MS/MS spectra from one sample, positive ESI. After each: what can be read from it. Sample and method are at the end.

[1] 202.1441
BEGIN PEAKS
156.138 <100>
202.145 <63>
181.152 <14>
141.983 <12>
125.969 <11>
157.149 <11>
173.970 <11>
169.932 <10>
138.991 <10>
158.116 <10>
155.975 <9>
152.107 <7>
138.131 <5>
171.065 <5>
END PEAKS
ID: Likely formula C10H19NO3 ([M+H]+, ion C10H20NO3+). Confidence 0.72. Elutes at 0.6 min.
Peaks:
  152.107: C9H14NO+ (loss of CH6O2)
  156.138: C9H18NO+ (loss of CH2O2)
  202.145: C10H20NO3+ (precursor)

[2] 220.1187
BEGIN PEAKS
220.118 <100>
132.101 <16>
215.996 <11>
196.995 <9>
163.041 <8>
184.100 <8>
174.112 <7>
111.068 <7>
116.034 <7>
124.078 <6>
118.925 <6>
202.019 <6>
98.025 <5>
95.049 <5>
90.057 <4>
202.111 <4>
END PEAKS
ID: Likely formula C9H17NO5 ([M+H]+, ion C9H18NO5+). Elutes at 0.9 min.

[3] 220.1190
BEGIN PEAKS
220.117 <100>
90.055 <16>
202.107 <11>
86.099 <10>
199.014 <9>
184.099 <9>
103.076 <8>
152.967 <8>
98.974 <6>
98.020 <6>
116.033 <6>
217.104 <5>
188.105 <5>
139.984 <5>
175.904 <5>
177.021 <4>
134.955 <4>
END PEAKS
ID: The ion is C9H18NO5+. Elutes at 0.9 min.

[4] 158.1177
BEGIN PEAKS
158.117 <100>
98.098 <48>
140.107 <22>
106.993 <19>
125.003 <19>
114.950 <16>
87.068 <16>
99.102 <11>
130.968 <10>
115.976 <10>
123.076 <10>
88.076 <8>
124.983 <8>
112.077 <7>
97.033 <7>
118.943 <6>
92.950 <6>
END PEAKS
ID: Likely formula C8H15NO2 ([M+H]+, ion C8H16NO2+). Elutes at 1.3 min.

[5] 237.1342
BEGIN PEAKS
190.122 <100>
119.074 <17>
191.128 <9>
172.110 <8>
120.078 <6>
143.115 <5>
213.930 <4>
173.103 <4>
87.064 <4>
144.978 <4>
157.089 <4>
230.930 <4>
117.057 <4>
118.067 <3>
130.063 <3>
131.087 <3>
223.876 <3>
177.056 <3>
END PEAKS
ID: Tentative composition C11H17N4O2+. Another ion of the same compound would help confirm this. Elutes at 1.5 min.

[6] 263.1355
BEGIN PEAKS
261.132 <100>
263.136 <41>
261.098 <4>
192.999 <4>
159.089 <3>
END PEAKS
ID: Tentative composition C12H20N2NaO3+. Another ion of the same compound would help confirm this. Elutes at 1.8 min.

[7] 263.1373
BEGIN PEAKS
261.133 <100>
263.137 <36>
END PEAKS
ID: Tentative composition C12H20N2NaO3+. Another ion of the same compound would help confirm this. Elutes at 1.8 min.

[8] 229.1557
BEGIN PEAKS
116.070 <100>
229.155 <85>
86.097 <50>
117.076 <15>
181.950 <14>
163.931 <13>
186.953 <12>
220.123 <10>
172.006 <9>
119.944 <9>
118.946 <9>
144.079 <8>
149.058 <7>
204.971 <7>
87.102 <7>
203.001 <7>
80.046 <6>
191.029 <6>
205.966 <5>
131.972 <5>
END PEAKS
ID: Likely formula C11H20N2O3 ([M+H]+, ion C11H21N2O3+). Class: Carboxylic acids and derivatives. This scan alone may not settle the call. Confidence 0.93. Elutes at 1.8 min.
Peaks:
  86.097: C5H12N+
  116.070: C5H10NO2+
  229.155: C11H21N2O3+ (precursor)
Chance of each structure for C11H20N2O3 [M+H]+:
  H-Ile-Pro-OH, CCC(C)C(N)C(=O)N1CCCC1C(=O)O (9%)
  Leucylproline, CC(C)CC(N)C(=O)N1CCCC1C(=O)O (7%)
  none of these (84%)

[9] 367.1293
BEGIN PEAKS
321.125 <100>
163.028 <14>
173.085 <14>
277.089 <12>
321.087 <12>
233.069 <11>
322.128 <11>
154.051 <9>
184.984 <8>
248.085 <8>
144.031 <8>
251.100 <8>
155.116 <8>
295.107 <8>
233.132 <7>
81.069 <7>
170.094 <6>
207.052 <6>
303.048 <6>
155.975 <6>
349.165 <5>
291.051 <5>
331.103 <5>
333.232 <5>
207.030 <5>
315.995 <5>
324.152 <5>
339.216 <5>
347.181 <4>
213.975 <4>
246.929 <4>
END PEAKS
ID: Tentative composition C20H19N2O5+. This scan alone may not settle the call. Elutes at 2.1 min.

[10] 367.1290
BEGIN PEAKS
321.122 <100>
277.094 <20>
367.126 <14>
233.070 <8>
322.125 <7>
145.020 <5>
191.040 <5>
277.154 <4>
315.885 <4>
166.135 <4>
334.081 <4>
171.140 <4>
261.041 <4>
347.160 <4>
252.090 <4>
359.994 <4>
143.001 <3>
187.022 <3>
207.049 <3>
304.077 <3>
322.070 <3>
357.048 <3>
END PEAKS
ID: Tentative composition C20H19N2O5+. Confidence 0.81. Elutes at 2.1 min.
Peaks:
  233.070: C15H9N2O+
  277.094: C14H15NO5+•
  321.122: C19H17N2O3+ (loss of CH2O2)
  367.126: C20H19N2O5+ (precursor)

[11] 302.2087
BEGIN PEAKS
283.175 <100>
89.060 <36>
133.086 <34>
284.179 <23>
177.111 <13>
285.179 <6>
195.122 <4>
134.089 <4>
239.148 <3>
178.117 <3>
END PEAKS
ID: Tentative composition C14H28N3O4+. This scan alone may not settle the call. Some main peaks are unassigned, so the spectrum may be mixed. Elutes at 2.1 min.

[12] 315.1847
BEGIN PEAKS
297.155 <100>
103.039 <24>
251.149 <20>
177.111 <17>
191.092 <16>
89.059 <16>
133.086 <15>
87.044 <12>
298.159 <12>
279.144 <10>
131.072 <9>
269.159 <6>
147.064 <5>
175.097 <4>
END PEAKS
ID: Probably not a sample metabolite as such: magnesium adduct ion, MgC15H31O3S+. Confidence 0.50. Elutes at 2.1 min.

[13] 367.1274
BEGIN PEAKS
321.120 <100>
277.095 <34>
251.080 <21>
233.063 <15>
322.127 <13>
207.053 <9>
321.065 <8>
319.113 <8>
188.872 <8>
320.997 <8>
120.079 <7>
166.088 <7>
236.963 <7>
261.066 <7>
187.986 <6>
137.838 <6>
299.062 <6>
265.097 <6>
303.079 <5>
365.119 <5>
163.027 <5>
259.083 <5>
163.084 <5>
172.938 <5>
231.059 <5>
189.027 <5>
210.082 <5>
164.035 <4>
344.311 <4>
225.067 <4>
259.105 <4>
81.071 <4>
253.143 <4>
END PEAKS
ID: Likely formula C18H17F3N2O3 ([M+H]+, ion C18H18F3N2O3+). This scan alone may not settle the call. Confidence 0.80. Elutes at 2.1 min.
Peaks:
  231.059: C17H8F+
  261.066: C13H10FN2O3+
  277.095: C15H12F3N2+ (loss of C3H6O3)
  299.062: C13H10F3N2O3+ (loss of C5H8)
  319.113: C18H17F2O3+ (loss of HFN2)
  321.120: C17H16F3N2O+ (loss of CH2O2)
  322.127: C17H17F3N2O+•
Chance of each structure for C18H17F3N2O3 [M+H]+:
  Ridogrel, O=C(O)CCCCON=C(c1cccnc1)c1cccc(C(F)(F)F)c1 (25%)
  none of these (75%)

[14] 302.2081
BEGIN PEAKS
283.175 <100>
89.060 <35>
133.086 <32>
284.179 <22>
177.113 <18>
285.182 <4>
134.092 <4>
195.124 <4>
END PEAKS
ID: Probably not a sample metabolite as such: magnesium adduct ion, MgC16H31O2Na+. Confidence 0.53. Elutes at 2.1 min.

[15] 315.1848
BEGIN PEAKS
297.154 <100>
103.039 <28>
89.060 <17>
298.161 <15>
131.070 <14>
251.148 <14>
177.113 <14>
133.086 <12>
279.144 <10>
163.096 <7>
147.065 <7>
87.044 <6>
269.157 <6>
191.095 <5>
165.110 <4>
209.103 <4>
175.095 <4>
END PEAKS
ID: Probably not a sample metabolite as such: magnesium adduct ion, MgC15H31O3S+. Confidence 0.50. Elutes at 2.2 min.

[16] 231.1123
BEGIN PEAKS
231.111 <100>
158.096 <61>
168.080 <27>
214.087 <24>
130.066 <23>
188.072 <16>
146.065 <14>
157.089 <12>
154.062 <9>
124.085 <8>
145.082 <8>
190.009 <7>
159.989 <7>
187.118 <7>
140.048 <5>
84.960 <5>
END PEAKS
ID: The ion is C13H15N2O2+. This scan alone may not settle the call. Elutes at 2.2 min.

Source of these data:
Organism or sample type: Homo sapiens
Mass spectrometer: maXis impact HD
Preparation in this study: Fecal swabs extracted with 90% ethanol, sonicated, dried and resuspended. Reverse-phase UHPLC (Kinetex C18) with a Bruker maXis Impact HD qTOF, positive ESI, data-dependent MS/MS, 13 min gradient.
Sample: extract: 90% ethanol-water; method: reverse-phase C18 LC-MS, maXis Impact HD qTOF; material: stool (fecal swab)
Study: American Gut Phase 1 - Metabolomics
